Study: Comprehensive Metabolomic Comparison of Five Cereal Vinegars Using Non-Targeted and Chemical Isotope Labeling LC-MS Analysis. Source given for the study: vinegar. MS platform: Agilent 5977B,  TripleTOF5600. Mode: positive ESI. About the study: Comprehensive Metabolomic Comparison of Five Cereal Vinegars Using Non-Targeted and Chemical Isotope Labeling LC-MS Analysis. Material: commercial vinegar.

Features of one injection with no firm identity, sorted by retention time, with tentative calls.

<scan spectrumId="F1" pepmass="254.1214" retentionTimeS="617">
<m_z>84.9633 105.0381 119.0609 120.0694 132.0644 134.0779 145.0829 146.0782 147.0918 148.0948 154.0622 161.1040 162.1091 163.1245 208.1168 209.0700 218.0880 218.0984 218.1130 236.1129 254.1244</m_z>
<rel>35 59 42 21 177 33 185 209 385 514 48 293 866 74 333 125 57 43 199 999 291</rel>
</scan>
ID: Composition C12H17N2O4+; not identified further. The selected precursor is its M+1 isotope peak.

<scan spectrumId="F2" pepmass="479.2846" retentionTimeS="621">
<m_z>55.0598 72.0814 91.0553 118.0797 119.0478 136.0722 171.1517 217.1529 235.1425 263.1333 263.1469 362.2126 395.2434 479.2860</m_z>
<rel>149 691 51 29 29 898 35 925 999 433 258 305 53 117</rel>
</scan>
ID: By mass alone: 91.0553 C7H7+, 72.0814 C4H10N+.

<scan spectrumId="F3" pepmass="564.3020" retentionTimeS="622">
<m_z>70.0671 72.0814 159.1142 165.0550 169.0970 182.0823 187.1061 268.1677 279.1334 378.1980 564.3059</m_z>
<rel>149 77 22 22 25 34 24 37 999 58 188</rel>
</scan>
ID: Tentatively CC(C)C(NC(=O)C(N)CO)C(=O)NC(C(=O)N1CCCC1C(=O)NC(Cc1ccc(O)cc1)C(=O)O)C(C)C or a related isomer (C27H41N5O8, [M+H]+). Likely class: Polypeptides. Estimated probability 0.52.
Peak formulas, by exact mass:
- 564.3059 = precursor
- 378.1980 = C14H28N5O7+
- 279.1334 = C14H19N2O4+
- 72.0814 = C4H10N+
Possible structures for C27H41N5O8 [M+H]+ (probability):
- 0.13 CC(C)C(NC(=O)C(N)CO)C(=O)NC(C(=O)N1CCCC1C(=O)NC(Cc1ccc(O)cc1)C(=O)O)C(C)C
- 0.09 CC(C)C(N)C(=O)NC(CO)C(=O)NC(C(=O)N1CCCC1C(=O)NC(Cc1ccc(O)cc1)C(=O)O)C(C)C (in silico)
- 0.78 none of these
